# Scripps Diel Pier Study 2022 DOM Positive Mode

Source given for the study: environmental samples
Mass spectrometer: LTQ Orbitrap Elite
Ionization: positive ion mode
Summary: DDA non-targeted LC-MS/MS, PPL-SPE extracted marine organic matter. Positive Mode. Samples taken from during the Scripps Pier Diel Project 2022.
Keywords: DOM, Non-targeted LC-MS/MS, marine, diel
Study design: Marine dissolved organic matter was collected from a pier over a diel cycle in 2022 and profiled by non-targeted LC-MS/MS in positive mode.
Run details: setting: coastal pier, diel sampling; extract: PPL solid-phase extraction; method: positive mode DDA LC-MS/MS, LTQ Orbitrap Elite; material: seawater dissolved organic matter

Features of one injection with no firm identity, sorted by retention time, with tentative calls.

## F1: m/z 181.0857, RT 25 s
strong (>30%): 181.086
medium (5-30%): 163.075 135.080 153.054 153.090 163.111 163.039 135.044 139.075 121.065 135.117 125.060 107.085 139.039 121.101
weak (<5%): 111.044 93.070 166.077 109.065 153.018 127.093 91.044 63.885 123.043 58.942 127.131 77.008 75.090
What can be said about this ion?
Likely formula C10H12O3 ([M+H]+, ion C10H13O3+). (p = 0.82).
Assigned peaks: 93.070 = C7H9+ loss of C3H4O3; 107.085 = C8H11+ loss of C2H2O3; 109.065 = C7H9O+ loss of C3H4O2; 111.044 = C6H7O2+ loss of C4H6O; 121.065 = C8H9O+ loss of C2H4O2; 123.043 = C7H7O2+ loss of C3H6O; 125.060 = C7H9O2+ loss of C3H4O; 135.044 = C8H7O2+ loss of C2H6O; 135.080 = C9H11O+ loss of CH2O2; 139.039 = C7H7O3+ loss of C3H6; 139.075 = C8H11O2+ loss of C2H2O; 153.054 = C8H9O3+ loss of C2H4; 153.090 = C9H13O2+ loss of CO; 163.075 = C10H11O2+ loss of H2O; 181.086 = precursor
Chance of each structure for C10H12O3 [M+H]+: COc1ccc(CCC(=O)O)cc1, p=0.14; not listed, p=0.86

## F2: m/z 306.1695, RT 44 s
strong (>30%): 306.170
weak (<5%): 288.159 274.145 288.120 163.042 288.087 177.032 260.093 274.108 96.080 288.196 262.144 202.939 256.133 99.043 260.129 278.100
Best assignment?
Likely formula C17H23NO4 ([M+H]+, ion C17H24NO4+).

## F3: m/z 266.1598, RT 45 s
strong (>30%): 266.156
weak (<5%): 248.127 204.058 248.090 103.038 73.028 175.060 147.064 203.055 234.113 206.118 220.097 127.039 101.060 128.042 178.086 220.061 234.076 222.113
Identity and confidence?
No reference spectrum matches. No confident formula. By mass alone: 147.064 C6H11O4+, 103.038 C4H7O3+, 101.060 C5H9O2+, 73.028 C3H5O2+.

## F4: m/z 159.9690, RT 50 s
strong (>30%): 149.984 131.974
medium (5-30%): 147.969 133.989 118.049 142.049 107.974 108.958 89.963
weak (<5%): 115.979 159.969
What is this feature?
Likely inorganic or metal-containing ion. (p = 0.80)

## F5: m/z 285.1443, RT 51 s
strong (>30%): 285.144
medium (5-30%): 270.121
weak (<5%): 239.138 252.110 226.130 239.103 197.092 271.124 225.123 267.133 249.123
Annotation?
Likely Palythene, CC=CNC1=C(OC)C(=NCC(=O)O)CC(O)(CO)C1 (C13H20N2O5, [M+H]+). Class: Carboxylic acids and derivatives. (p = 0.74).
Assigned peaks: 197.092 = C9H13N2O3+ loss of C4H8O2; 225.123 = C11H17N2O3+ loss of C2H4O2; 226.130 = C11H18N2O3+•; 239.138 = C12H19N2O3+ loss of CH2O2; 249.123 = C13H17N2O3+ loss of 2 H2O; 252.110 = C12H16N2O4+•; 267.133 = C13H19N2O4+ loss of H2O; 270.121 = C12H18N2O5+•; 285.144 = precursor
Chance of each structure for C13H20N2O5 [M+H]+: Palythene, CC=CNC1=C(OC)C(=NCC(=O)O)CC(O)(CO)C1, p=0.74; not listed, p=0.26

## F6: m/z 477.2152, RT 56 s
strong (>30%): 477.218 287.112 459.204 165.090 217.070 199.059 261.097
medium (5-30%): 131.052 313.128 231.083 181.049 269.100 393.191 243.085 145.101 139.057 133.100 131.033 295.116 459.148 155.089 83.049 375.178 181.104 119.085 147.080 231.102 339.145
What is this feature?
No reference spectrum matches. No confident formula. Neutral losses: H2O to 459.204. By mass alone: 165.090 C10H13O2+, 145.101 C11H13+, 133.100 C10H13+, 131.033 C5H7O4+, 119.085 C9H11+, 83.049 C5H7O+.

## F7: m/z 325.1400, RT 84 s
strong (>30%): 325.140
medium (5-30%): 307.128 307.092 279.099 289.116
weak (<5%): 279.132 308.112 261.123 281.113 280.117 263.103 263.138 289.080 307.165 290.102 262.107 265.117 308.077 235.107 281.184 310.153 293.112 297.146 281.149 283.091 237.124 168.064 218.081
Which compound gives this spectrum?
Likely formula C15H20N2O6 ([M+H]+, ion C15H21N2O6+). (p = 0.79).
Assigned peaks: 168.064 = C8H10NO3+ loss of C7H11NO3; 218.081 = C12H12NO3+ loss of C3H9NO3; 235.107 = C12H15N2O3+ loss of C3H6O3; 262.107 = C14H16NO4+ loss of CH5NO2; 263.138 = C14H19N2O3+ loss of CH2O3; 265.117 = C13H17N2O4+ loss of C2H4O2; 280.117 = C14H18NO5+ loss of CH3NO; 281.149 = C14H21N2O4+ loss of CO2; 283.091 = C12H15N2O6+ loss of C3H6; 289.116 = C15H17N2O4+ loss of 2 H2O; 290.102 = C15H16NO5+ loss of H2O + NH3; 293.112 = C14H17N2O5+ loss of CH4O; 307.128 = C15H19N2O5+ loss of H2O; 308.112 = C15H18NO6+ loss of NH3; 325.140 = precursor

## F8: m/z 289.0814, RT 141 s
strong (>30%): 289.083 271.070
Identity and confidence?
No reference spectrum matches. Formula candidates: C14H13N2O5+, score 0.90; C12H15F2N2O2S+, score 0.10. The first would be C14H12N2O5 as [M+H]+. Neutral losses: H2O to 271.070.

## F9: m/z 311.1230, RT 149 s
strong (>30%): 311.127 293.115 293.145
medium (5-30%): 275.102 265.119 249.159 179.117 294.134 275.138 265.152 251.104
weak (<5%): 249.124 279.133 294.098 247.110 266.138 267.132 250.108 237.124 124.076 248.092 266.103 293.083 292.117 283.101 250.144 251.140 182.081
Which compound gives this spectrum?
Tentative composition C14H19N2O6+.

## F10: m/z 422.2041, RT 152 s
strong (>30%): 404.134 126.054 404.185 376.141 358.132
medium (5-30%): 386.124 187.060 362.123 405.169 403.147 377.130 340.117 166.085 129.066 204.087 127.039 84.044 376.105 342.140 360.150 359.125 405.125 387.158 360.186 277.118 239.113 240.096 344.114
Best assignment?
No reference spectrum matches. No confident formula. By mass alone: 129.066 C5H9N2O2+, 127.039 C6H7O3+, 126.054 C6H8NO2+, 84.044 C4H6NO+.

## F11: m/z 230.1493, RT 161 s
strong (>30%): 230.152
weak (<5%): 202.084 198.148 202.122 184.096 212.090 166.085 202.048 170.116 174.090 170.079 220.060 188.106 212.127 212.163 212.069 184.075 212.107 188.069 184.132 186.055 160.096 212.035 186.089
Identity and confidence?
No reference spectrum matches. No confident formula. By mass alone: 170.116 C9H16NO2+, 160.096 C7H14NO3+.

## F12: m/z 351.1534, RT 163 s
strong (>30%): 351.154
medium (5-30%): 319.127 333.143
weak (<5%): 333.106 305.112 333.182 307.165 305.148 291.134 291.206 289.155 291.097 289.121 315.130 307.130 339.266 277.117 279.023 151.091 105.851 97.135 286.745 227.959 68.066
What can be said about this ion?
Tentative composition C17H23N2O6+. (p = 0.75).
Assigned peaks: 277.117 = C14H17N2O4+ loss of C3H6O2; 305.112 = C15H17N2O5+ loss of C2H6O; 305.148 = C16H21N2O4+ loss of CH2O2; 319.127 = C16H19N2O5+ loss of CH4O; 333.143 = C17H21N2O5+ loss of H2O; 351.154 = precursor

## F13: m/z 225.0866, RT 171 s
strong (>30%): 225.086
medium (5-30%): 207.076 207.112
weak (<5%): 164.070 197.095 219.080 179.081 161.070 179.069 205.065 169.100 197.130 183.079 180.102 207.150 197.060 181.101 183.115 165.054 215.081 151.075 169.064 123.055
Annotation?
Tentative composition C10H13N2O4+. A better scan would help confirm this. (p = 0.87).
Assigned peaks: 123.055 = C6H7N2O+ loss of C4H6O3; 151.075 = C9H11O2+ loss of CH2N2O2; 161.070 = C9H9N2O+ loss of CH2O2 + H2O; 164.070 = C9H10NO2+ loss of CH3NO2; 165.054 = C9H9O3+ loss of CH4N2O; 179.081 = C9H11N2O2+ loss of CH2O2; 207.076 = C10H11N2O3+ loss of H2O; 225.086 = precursor

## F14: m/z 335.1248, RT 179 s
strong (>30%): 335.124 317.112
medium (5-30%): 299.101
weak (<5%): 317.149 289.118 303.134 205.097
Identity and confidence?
Tentative composition C19H20NaO4+. Possibly formed in the source. (p = 0.73).
Assigned peaks: 289.118 = C18H18NaO2+ loss of CH2O2; 317.112 = C19H18NaO3+ loss of H2O; 335.124 = precursor

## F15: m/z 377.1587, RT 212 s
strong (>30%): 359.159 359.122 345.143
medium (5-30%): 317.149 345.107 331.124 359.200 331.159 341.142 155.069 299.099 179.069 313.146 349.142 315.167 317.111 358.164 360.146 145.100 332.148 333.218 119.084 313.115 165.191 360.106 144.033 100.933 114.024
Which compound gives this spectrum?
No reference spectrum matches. No confident formula. By mass alone: 155.069 C8H11O3+, 145.100 C11H13+.

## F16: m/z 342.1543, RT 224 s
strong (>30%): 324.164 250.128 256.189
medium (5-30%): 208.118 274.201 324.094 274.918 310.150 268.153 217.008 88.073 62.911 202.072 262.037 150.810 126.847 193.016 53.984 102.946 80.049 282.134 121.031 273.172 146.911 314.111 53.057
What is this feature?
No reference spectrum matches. No confident formula. Neutral losses: C2H2O3 to 268.153. By mass alone: 80.049 C5H6N+.

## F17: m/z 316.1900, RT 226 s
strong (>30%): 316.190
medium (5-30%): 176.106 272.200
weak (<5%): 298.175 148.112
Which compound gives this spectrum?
Tentative composition C19H26NO3+. (p = 0.81).
Assigned peaks: 148.112 = C10H14N+ loss of C9H12O3; 176.106 = C11H14NO+ loss of C8H12O2; 272.200 = C18H26NO+ loss of CO2; 316.190 = precursor

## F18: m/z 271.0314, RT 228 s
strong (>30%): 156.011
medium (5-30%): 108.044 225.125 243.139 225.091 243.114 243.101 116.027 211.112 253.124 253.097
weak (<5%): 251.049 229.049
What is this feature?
C9H10N4O2S2, seen as [M+H]+; assigned to sulfamethizole, Cc1nnc(NS(=O)(=O)c2ccc(N)cc2)s1. A better scan would help confirm this. (p = 0.93).
Assigned peaks: 108.044 = C6H6NO+ loss of C3H5N3OS2; 116.027 = C3H6N3S+ loss of C6H5NO2S; 156.011 = C6H6NO2S+ loss of C3H5N3S
Chance of each structure for C9H10N4O2S2 [M+H]+: sulfamethizole, Cc1nnc(NS(=O)(=O)c2ccc(N)cc2)s1, p=0.93; not listed, p=0.07

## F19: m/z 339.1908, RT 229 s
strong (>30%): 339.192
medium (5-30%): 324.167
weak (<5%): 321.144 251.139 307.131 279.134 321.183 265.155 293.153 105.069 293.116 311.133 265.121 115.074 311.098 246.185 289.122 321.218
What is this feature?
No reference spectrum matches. Formula candidates: C17H27N2O5+, score 0.62. The first would be C17H26N2O5 as [M+H]+. Under C17H27N2O5+: peaks explained: 279.134 C14H19N2O4+, 251.139 C13H19N2O3+, 246.185 C16H24NO+, 115.074 C6H11O2+, 105.069 C8H9+.
